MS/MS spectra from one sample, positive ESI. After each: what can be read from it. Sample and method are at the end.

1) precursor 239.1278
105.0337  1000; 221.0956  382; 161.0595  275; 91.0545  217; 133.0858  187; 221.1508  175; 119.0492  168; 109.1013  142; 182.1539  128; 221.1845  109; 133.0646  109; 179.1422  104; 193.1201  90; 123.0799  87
Ion formula probably C13H19O4+. (p = 0.80). Retention time: 5.8 min.
Fragment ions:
91.0545: C7H7+
105.0337: C7H5O+
109.1013: C8H13+
119.0492: C8H7O+
123.0799: C8H11O+
133.0646: C9H9O+
133.0858: C6H13O3+
161.0595: C10H9O2+ loss of C3H10O2

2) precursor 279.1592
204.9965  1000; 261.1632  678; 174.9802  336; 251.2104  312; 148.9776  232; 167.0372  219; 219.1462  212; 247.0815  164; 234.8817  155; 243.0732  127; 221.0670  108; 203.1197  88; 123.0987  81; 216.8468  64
Ion formula probably C16H23O4+. A better scan would help confirm this. Much of the strong signal is not assigned to this ion. Retention time: 5.3 min.

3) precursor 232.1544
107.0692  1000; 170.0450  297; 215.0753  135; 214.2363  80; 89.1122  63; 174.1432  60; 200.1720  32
Composition C11H22NO4+; not identified further. A better scan would help confirm this. Retention time: 4.6 min.

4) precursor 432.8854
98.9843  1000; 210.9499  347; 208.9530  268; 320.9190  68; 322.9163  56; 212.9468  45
Reads as inorganic or metal-containing ion. (p = 0.80). Retention time: 4.3 min.

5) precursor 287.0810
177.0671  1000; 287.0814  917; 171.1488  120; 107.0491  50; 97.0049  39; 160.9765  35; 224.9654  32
Ion formula probably C9H21O6P2+. (p = 0.67). Retention time: 5.3 min.
Fragment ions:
107.0491: C7H7O+
177.0671: C7H14O3P+
287.0814: C9H21O6P2+ precursor
Possible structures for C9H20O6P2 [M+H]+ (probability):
CCC1(COP(C)(=O)OC)COP(C)(=O)OC1: 28%
not listed: 72%

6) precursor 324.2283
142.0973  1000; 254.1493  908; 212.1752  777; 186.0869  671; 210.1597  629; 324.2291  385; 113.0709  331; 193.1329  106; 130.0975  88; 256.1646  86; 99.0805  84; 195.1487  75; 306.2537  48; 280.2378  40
Ion formula probably C17H30N3O3+. (p = 0.60). Retention time: 5.2 min.
Fragment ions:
99.0805: C6H11O+
113.0709: C5H9N2O+
130.0975: C5H12N3O+
142.0973: C6H12N3O+
186.0869: C7H12N3O3+
193.1329: C11H17N2O+
195.1487: C11H19N2O+
210.1597: C11H20N3O+
212.1752: C11H22N3O+
254.1493: C12H20N3O3+ loss of C5H10
256.1646: C12H22N3O3+ loss of C5H8
280.2378: C16H30N3O+ loss of CO2
324.2291: C17H30N3O3+ precursor

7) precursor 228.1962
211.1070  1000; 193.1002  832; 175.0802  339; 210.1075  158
Ion formula probably C13H26NO2+. A better scan would help confirm this. Much of the strong signal is not assigned to this ion. Retention time: 6.3 min.

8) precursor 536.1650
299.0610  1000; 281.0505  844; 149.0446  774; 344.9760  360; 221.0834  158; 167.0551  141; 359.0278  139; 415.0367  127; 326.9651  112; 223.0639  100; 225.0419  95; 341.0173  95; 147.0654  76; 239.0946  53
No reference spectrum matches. No formula scored well. By mass alone: 149.0446 C5H9O5+, 147.0654 C6H11O4+. Retention time: 6.0 min.

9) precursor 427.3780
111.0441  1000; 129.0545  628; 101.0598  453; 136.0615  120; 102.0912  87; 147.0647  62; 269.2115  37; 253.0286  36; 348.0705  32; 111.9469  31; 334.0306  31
Likely formula C26H50O4 ([M+H]+, ion C26H51O4+). Class: Fatty Acyls. (p = 0.98). Retention time: 5.0 min.
Fragment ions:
101.0598: C5H9O2+
111.0441: C6H7O2+
129.0545: C6H9O3+
147.0647: C6H11O4+
Possible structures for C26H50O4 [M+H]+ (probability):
bis(8-methylnonyl) hexanedioate, CC(C)CCCCCCCOC(=O)CCCCC(=O)OCCCCCCCC(C)C: 21%
didecyl hexanedioate, CCCCCCCCCCOC(=O)CCCCC(=O)OCCCCCCCCCC: 8%
bis(5-methyl-2-propan-2-ylhexyl) hexanedioate, CC(C)CCC(COC(=O)CCCCC(=O)OCC(CCC(C)C)C(C)C)C(C)C: 3%
not listed: 68%

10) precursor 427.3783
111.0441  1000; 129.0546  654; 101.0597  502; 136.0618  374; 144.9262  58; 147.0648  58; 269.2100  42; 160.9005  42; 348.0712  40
Likely formula C26H50O4 ([M+H]+, ion C26H51O4+). Class: Fatty Acyls. (p = 0.97). Retention time: 4.1 min.
Fragment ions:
101.0597: C5H9O2+
111.0441: C6H7O2+
129.0546: C6H9O3+
147.0648: C6H11O4+
269.2100: C16H29O3+
Possible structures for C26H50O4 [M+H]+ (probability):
bis(8-methylnonyl) hexanedioate, CC(C)CCCCCCCOC(=O)CCCCC(=O)OCCCCCCCC(C)C: 21%
didecyl hexanedioate, CCCCCCCCCCOC(=O)CCCCC(=O)OCCCCCCCCCC: 8%
bis(5-methyl-2-propan-2-ylhexyl) hexanedioate, CC(C)CCC(COC(=O)CCCCC(=O)OCC(CCC(C)C)C(C)C)C(C)C: 3%
not listed: 68%

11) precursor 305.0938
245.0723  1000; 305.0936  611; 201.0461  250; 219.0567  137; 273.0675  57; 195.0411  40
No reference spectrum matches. Candidate ion formulas, none certain: C16H18O4P+ (score 0.84, explains 90%); C17H18ClO3+ (score 0.10, explains 90%). If right, neutral C16H17O4P, [M+H]+. Mass differences fit C2H4O2 to 245.0723. Retention time: 4.2 min.

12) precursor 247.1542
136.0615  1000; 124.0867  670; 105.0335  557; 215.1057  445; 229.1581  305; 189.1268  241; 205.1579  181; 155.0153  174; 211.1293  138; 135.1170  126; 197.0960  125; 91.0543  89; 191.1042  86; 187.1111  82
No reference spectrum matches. No formula scored well. By mass alone: 124.0867 C6H10N3+. Retention time: 5.4 min.

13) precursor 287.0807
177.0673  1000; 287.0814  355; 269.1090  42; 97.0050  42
Ion formula probably C9H21O6P2+. (p = 0.67). Retention time: 4.4 min.
Fragment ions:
97.0050: CH6O3P+
177.0673: C7H14O3P+
287.0814: C9H21O6P2+ precursor
Possible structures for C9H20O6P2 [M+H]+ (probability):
CCC1(COP(C)(=O)OC)COP(C)(=O)OC1: 28%
not listed: 72%

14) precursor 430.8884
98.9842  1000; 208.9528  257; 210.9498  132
Reads as inorganic or metal-containing ion. (p = 0.80). Retention time: 5.6 min.

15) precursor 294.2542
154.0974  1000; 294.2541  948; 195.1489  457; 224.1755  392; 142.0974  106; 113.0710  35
Ion formula probably C17H32N3O+. (p = 0.50). Retention time: 6.2 min.
Fragment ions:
142.0974: C6H12N3O+
154.0974: C7H12N3O+
195.1489: C11H19N2O+ loss of C6H13N
224.1755: C12H22N3O+ loss of C5H10
294.2541: C17H32N3O+ precursor

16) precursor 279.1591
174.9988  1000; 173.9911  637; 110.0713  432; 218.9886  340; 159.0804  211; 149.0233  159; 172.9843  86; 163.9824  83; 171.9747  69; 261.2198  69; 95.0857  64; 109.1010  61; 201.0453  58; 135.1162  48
Ion formula probably C16H23O4+. Retention time: 4.2 min.

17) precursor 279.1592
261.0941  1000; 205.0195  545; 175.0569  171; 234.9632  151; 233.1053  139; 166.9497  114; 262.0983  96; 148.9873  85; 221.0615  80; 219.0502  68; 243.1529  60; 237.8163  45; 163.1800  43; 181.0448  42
Ion formula probably C16H23O4+. A better scan would help confirm this. Much of the strong signal is not assigned to this ion. Retention time: 6.2 min.

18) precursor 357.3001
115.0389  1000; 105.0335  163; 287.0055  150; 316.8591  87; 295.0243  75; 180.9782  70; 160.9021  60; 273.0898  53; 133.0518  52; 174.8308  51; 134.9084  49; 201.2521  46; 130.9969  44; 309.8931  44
Likely formula C21H40O4 ([M+H]+, ion C21H41O4+). Class: Fatty Acyls. A better scan would help confirm this. (p = 0.90). Retention time: 5.9 min.
Fragment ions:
105.0335: C7H5O+
115.0389: C5H7O3+

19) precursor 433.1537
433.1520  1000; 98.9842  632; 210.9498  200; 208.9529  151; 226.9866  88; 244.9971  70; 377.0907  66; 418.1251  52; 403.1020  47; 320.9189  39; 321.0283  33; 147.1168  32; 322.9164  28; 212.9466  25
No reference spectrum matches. No formula scored well. Mass differences fit C4H8 to 377.0907. By mass alone: 147.1168 C11H15+. Retention time: 6.4 min.

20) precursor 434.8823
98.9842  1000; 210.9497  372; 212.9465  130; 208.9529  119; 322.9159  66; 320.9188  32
Reads as inorganic or metal-containing ion. (p = 0.80). Retention time: 6.3 min.

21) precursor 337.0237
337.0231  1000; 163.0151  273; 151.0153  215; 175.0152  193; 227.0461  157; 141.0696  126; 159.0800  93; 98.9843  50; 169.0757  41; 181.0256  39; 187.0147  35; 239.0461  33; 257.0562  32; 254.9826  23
Reads as calcium adduct ion (CaC13H13O8+). (p = 0.56). Retention time: 5.7 min.

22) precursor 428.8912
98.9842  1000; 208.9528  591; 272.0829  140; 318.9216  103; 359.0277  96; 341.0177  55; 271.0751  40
Likely Tris(1,3-dichloro-2-propyl) phosphate, O=P(OC(CCl)CCl)(OC(CCl)CCl)OC(CCl)CCl or a close isomer (C9H15Cl6O4P, [M+H]+). Class: Organic phosphoric acids and derivatives. (p = 0.77). Retention time: 6.5 min.
Fragment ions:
208.9528: C3H8Cl2O4P+
Possible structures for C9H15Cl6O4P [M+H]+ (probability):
Tris(1,3-dichloro-2-propyl) phosphate, O=P(OC(CCl)CCl)(OC(CCl)CCl)OC(CCl)CCl: 40%
not listed: 60%

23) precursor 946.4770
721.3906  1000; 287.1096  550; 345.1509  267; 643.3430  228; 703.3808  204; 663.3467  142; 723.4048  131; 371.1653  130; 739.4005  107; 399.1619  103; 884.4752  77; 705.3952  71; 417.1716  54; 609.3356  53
Tentatively CC1C=CC=CC=CC=CC=CC=CC=CC(OC2OC(C)C(O)C(N)C2O)CC2OC(O)(CC(O)C(O)CCC(O)CC(O)CC(O)CC(=O)OC(C)C(C)C1O)CC(O)C2C(=O)O or a related isomer (C47H73NO17, [M+Na]+). Class: Organooxygen compounds. (p = 0.53). Retention time: 4.7 min.
Fragment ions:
287.1096: C11H20NaO7+
345.1509: C14H26NaO8+
371.1653: C25H23O3+
399.1619: C17H28NaO9+
643.3430: C34H52NaO10+
663.3467: C31H53NO14+•
703.3808: C40H56NaO9+
705.3952: C40H58NaO9+
721.3906: C40H58NaO10+
723.4048: C40H60NaO10+
739.4005: C40H60NaO11+
884.4752: C46H71NNaO14+ loss of CH2O3
Possible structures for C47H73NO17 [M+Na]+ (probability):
Amphotericin B, CC1C=CC=CC=CC=CC=CC=CC=CC(OC2OC(C)C(O)C(N)C2O)CC2OC(O)(CC(O)CC(O)C(O)CCC(O)CC(O)CC(=O)OC(C)C(C)C1O)CC(O)C2C(=O)O: 30%
CC1C=CC=CC=CC=CC=CC=CC=CC(OC2OC(C)C(O)C(N)C2O)CC2OC(O)(CC(O)C(O)CCC(O)CC(O)CC(O)CC(=O)OC(C)C(C)C1O)CC(O)C2C(=O)O: 19%
AmBiosone, CC1C=CC=CC=CC=CC=CC=CC=CC(OC2OC(C)C(O)C(N)C2O)CC2OC(O)(CC(O)CC(O)CCC(O)C(O)CC(O)CC(=O)OC(C)C(C)C1O)CC(O)C2C(=O)O: 15%
CC1C=CC=CC=CC=CC=CC=CC=CC(OC2OC(C)C(O)C(N)C2O)CC2OC(CC(O)C2C(=O)O)C(O)C(O)CC(O)C(O)CCC(O)CC(O)CC(=O)OC(C)C(C)C1O: 4%
not listed: 32%

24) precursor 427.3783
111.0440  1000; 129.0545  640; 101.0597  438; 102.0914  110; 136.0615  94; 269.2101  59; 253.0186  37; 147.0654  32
Likely formula C26H50O4 ([M+H]+, ion C26H51O4+). Class: Fatty Acyls. (p = 0.98). Retention time: 6.0 min.
Fragment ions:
101.0597: C5H9O2+
111.0440: C6H7O2+
129.0545: C6H9O3+
269.2101: C16H29O3+
Possible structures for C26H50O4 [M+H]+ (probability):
bis(8-methylnonyl) hexanedioate, CC(C)CCCCCCCOC(=O)CCCCC(=O)OCCCCCCCC(C)C: 21%
didecyl hexanedioate, CCCCCCCCCCOC(=O)CCCCC(=O)OCCCCCCCCCC: 8%
bis(5-methyl-2-propan-2-ylhexyl) hexanedioate, CC(C)CCC(COC(=O)CCCCC(=O)OCC(CCC(C)C)C(C)C)C(C)C: 3%
not listed: 68%

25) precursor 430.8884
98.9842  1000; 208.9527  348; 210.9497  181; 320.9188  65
Reads as inorganic or metal-containing ion. (p = 0.80). Retention time: 4.6 min.

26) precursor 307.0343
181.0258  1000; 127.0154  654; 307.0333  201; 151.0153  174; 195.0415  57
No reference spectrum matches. Candidate ion formulas, none certain: C7H17O9P2+ (score 0.69, explains 87%); C9H17KO7P+ (score 0.25, explains 87%). If right, neutral C7H16O9P2, [M+H]+. Under C7H17O9P2+: main product ions: 195.0415 C6H12O5P+, 181.0258 C5H10O5P+, 151.0153 C4H8O4P+, 127.0154 C2H8O4P+. Retention time: 4.8 min.

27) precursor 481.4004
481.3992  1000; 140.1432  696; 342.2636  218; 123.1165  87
Likely Bis(2,2,6,6-tetramethyl-4-piperidyl)sebacate, CC1(C)CC(OC(=O)CCCCCCCCC(=O)OC2CC(C)(C)NC(C)(C)C2)CC(C)(C)N1 (C28H52N2O4, [M+H]+). Class: Fatty Acyls. (p = 0.78). Retention time: 6.4 min.
Fragment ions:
123.1165: C9H15+
140.1432: C9H18N+ (piece *C1CC(C)(C)NC(C)(C)C1)
342.2636: C19H36NO4+ (piece *OC(=O)CCCCCCCCC(=O)OC1CC(C)(C)NC(C)(C)C1)
481.3992: C28H53N2O4+ precursor
Possible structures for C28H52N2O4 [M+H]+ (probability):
Bis(2,2,6,6-tetramethyl-4-piperidyl)sebacate, CC1(C)CC(OC(=O)CCCCCCCCC(=O)OC2CC(C)(C)NC(C)(C)C2)CC(C)(C)N1: 78%
not listed: 22%

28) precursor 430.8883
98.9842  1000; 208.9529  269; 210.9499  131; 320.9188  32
Reads as inorganic or metal-containing ion. (p = 0.80). Retention time: 6.6 min.

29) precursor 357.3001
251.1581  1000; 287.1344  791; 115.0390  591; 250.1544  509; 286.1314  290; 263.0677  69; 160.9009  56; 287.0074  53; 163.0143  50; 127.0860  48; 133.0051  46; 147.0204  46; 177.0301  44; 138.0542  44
Likely formula C21H40O4 ([M+H]+, ion C21H41O4+). Retention time: 4.9 min.

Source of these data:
Source: Homo sapiens
Instrument: LTQ Orbitrap Velos
Preparation in this study: MPLEx chloroform/methanol extraction of cell monolayers; lipid (organic) phase analysed by LC-MS/MS on an LTQ Orbitrap Velos, positive mode, C18 (HSST3) column.
Sample: strain: Calu-3; material: cultured lung cells, lipid extract; time: 36 h; method: lipidomics LC-MS/MS, positive mode, C18 column, LTQ Orbitrap Velos; treatment: mock infection; extract: MPLEx chloroform/methanol, organic phase (lipids)
Dataset: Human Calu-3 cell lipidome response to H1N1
